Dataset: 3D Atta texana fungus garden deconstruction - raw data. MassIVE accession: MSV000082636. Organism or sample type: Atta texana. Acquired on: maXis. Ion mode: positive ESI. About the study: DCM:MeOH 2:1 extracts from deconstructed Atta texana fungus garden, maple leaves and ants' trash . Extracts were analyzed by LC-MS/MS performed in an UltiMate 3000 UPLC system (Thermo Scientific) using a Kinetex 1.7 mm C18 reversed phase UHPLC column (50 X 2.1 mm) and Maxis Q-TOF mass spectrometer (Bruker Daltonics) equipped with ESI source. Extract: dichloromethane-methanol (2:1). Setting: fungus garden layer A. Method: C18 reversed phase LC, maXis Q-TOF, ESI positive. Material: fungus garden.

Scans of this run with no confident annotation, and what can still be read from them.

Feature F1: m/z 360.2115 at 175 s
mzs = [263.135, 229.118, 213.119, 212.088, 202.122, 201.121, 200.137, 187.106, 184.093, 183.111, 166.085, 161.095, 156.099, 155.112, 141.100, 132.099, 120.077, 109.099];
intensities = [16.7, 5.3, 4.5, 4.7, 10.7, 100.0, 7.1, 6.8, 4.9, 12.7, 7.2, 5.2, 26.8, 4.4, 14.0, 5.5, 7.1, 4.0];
Likely formula C16H29N3O6 ([M+H]+, ion C16H30N3O6+).

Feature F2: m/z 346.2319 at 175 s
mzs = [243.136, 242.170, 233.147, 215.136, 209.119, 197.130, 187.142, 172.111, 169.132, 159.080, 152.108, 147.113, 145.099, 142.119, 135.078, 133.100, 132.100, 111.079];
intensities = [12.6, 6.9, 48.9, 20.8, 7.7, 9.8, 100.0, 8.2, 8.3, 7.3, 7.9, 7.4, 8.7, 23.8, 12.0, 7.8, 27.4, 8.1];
Tentative composition C16H32N3O5+. A better scan would help confirm this. Much of the strong signal is not assigned to this ion.

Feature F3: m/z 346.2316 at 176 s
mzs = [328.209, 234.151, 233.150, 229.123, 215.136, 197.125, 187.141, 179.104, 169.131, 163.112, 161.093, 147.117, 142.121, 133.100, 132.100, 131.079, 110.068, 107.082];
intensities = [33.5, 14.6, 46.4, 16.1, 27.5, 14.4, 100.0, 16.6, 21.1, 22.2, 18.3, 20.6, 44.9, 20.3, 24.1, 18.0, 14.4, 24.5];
Tentative composition C16H32N3O5+. A better scan would help confirm this.

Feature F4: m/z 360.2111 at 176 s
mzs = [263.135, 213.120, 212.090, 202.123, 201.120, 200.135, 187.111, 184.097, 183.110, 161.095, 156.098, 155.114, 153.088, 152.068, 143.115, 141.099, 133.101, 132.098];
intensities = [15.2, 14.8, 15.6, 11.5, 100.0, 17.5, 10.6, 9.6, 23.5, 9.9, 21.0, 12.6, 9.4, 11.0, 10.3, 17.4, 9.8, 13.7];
Tentative composition C16H30N3O6+. A better scan would help confirm this.

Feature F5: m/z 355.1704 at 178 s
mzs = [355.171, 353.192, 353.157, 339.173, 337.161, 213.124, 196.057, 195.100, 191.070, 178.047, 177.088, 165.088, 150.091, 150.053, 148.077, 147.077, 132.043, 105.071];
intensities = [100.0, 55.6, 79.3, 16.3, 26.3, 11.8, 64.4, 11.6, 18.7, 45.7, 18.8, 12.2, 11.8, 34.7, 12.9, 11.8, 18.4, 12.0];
Losses from the precursor: H2O to 337.161. Fragments with one fitting formula: 150.091 C9H12NO+, 105.071 C8H9+. Formula: undetermined. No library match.

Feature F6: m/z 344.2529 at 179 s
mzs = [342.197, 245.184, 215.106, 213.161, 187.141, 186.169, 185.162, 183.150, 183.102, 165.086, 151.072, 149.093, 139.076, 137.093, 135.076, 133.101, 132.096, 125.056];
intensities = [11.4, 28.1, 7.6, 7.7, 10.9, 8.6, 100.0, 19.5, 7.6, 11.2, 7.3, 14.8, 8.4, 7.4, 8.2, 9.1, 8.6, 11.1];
Likely formula C17H33N3O4 ([M+H]+, ion C17H34N3O4+). Much of the strong signal is not assigned to this ion.

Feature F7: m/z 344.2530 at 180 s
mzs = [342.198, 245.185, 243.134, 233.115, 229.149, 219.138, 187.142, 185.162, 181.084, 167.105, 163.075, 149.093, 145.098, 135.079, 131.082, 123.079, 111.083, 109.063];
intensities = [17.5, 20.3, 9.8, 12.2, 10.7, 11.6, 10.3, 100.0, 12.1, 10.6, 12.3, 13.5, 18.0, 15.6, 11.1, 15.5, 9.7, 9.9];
Composition C17H34N3O4+; not identified further. A better scan would help confirm this.

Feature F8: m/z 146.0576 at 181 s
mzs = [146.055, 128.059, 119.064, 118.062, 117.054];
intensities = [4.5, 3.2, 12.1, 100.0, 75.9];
Tentative composition C7H9NNaO+.
Peak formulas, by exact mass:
  m/z 118.062 C6H9NNa+ (loss of CO)

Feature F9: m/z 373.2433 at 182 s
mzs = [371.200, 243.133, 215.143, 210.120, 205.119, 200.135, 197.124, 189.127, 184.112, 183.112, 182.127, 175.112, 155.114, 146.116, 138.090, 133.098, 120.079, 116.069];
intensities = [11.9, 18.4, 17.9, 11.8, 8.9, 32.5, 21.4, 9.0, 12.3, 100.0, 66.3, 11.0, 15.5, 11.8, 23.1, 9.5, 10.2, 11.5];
Formula: undetermined. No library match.

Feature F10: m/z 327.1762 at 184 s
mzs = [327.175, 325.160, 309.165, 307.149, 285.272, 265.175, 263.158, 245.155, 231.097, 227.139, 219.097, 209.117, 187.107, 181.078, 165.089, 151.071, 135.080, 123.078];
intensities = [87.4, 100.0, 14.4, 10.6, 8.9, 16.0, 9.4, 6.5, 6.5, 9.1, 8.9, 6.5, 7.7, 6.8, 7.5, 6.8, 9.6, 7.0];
Losses from the precursor: H2O to 309.165. Tentative formulas, best first: C12H27N2O8+, score 0.16. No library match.

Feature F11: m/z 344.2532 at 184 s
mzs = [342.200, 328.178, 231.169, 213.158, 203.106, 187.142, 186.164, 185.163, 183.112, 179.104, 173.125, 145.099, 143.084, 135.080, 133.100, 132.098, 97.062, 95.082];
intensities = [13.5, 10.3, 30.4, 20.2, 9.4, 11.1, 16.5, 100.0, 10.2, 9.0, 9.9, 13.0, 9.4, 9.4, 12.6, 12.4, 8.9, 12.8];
Tentative composition C17H34N3O4+. A better scan would help confirm this.

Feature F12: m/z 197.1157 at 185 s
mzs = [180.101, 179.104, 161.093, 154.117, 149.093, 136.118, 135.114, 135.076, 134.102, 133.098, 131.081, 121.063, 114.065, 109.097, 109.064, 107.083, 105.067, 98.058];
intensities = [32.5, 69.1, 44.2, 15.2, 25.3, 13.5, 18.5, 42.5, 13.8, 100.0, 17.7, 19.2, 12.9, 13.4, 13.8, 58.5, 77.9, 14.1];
Tentative composition C9H18NaO3+. A better scan would help confirm this.
Peak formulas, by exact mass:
  m/z 179.104 C9H16NaO2+ (loss of H2O)
  m/z 149.093 C8H14NaO+ (loss of CH4O2)
  m/z 121.063 C6H10NaO+ (loss of C3H8O2)
  m/z 109.064 C7H9O+ (loss of C2H9NaO2)

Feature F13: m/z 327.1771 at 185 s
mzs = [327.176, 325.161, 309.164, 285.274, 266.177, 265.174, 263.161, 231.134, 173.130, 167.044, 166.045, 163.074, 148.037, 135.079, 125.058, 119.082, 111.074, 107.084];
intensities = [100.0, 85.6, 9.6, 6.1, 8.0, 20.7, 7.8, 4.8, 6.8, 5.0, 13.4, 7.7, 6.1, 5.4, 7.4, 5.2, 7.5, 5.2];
Formula: undetermined. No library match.

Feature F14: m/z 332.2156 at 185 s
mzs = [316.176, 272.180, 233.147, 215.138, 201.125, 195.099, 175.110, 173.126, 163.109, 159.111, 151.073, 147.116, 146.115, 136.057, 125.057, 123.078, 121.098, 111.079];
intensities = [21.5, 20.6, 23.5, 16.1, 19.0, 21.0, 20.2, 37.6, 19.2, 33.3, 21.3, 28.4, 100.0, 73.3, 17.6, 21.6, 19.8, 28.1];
Formula: undetermined. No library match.

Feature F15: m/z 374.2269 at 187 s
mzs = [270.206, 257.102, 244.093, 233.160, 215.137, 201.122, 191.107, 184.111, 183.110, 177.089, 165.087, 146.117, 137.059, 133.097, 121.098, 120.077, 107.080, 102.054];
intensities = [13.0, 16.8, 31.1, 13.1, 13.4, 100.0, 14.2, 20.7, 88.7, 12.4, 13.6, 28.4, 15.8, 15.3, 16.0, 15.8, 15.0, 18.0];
Fragments with one fitting formula: 133.097 C5H13N2O2+. Formula: undetermined. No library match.

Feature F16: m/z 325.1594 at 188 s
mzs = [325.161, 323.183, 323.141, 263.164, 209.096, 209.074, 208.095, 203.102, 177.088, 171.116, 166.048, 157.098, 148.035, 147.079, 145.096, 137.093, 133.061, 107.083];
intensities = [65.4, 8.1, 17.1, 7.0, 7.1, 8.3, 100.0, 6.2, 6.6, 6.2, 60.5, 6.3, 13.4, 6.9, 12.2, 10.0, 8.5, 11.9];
Losses from the precursor: C6H12O6 to 145.096. Fragments with one fitting formula: 171.116 C13H15+. Formula: undetermined. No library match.

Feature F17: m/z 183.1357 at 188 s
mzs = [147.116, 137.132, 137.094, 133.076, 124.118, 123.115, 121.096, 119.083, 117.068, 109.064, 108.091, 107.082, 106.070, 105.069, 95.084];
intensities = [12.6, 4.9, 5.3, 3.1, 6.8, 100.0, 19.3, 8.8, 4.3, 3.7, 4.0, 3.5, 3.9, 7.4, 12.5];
Losses from the precursor: C2H4O2 to 123.115. Formula: undetermined. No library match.

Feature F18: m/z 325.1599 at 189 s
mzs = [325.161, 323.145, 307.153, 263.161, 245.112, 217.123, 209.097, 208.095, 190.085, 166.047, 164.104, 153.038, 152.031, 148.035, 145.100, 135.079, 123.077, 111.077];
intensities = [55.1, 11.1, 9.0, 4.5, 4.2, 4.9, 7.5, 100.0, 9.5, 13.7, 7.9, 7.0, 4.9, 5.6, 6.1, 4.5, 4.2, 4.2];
Tentative composition C15H26NaO6+. A better scan would help confirm this.
Peak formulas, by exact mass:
  m/z 325.161 precursor
  m/z 263.161 C14H24NaO3+ (loss of CH2O3)
  m/z 135.079 C7H12NaO+
  m/z 111.077 C5H12NaO+

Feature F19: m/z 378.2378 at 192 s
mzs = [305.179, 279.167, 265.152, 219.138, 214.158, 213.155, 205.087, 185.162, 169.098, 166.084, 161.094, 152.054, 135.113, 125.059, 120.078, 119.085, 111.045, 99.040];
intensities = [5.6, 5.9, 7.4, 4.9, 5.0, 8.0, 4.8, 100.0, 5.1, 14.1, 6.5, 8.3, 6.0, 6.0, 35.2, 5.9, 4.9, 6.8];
Likely formula C20H31N3O4 ([M+H]+, ion C20H32N3O4+). Much of the strong signal is not assigned to this ion.

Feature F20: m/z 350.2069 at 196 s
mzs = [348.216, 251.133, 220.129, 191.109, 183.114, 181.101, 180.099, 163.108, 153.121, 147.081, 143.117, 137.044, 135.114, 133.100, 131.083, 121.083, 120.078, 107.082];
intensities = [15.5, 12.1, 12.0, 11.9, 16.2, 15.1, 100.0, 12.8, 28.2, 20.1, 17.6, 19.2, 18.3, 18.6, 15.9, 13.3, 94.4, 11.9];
Tentative composition C18H28N3O4+.

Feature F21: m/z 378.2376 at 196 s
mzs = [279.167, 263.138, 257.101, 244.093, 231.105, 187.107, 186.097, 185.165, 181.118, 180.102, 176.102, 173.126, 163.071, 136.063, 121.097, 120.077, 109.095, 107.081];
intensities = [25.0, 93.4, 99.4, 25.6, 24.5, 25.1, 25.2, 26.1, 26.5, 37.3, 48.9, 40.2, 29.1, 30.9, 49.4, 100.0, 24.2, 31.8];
Tentative composition C20H32N3O4+. A better scan would help confirm this.
Peak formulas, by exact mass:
  m/z 263.138 C14H19N2O3+
  m/z 231.105 C17H13N+•
  m/z 187.107 C8H15N2O3+
  m/z 185.165 C10H21N2O+
  m/z 181.118 C6H17N2O4+
  m/z 180.102 C10H14NO2+
  m/z 176.102 C6H14N3O3+
  m/z 163.071 C5H11N2O4+
  m/z 136.063 C7H8N2O+•
  m/z 121.097 C4H13N2O2+
  m/z 120.077 C3H10N3O2+
  m/z 107.081 C3H11N2O2+
Candidates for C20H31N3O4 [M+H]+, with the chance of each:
  13% Val-Ile-Phe, CCC(C)C(NC(=O)C(N)C(C)C)C(=O)NC(Cc1ccccc1)C(=O)O
  9% Ile-Val-Phe, CCC(C)C(N)C(=O)NC(C(=O)NC(Cc1ccccc1)C(=O)O)C(C)C
  6% Val-Leu-Phe, CC(C)CC(NC(=O)C(N)C(C)C)C(=O)NC(Cc1ccccc1)C(=O)O
  3% Leu-Val-Phe, CC(C)CC(N)C(=O)NC(C(=O)NC(Cc1ccccc1)C(=O)O)C(C)C
  69% other

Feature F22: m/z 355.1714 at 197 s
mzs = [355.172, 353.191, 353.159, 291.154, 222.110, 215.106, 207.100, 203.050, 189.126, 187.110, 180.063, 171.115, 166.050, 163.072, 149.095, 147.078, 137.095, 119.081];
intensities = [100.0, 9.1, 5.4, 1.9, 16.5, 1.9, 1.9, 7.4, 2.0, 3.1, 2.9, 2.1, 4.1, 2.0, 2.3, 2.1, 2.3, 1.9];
Tentative composition C16H28NaO7+. The call may need more than this one scan.

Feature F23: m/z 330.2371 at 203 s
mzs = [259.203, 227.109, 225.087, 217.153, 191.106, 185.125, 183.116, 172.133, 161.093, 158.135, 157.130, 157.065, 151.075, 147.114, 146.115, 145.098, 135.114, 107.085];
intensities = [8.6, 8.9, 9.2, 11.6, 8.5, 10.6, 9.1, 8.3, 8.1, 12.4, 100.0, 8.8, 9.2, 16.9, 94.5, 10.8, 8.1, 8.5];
Tentative composition C16H32N3O4+. A better scan would help confirm this. Much of the strong signal is not assigned to this ion.

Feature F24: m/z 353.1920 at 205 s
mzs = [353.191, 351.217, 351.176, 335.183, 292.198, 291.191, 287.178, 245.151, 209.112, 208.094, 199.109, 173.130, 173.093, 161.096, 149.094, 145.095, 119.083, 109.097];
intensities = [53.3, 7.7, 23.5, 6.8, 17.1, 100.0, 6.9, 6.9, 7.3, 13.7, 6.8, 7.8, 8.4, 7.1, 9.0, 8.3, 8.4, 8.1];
Tentative formulas, best first: C14H29N2O8+, score 0.25. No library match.

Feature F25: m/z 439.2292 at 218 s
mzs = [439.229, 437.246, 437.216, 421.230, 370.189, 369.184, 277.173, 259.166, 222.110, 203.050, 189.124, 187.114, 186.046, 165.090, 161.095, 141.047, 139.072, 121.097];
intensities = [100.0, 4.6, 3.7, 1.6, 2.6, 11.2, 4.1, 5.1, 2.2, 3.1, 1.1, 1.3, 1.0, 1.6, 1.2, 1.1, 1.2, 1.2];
Tentative composition C21H36NaO8+.
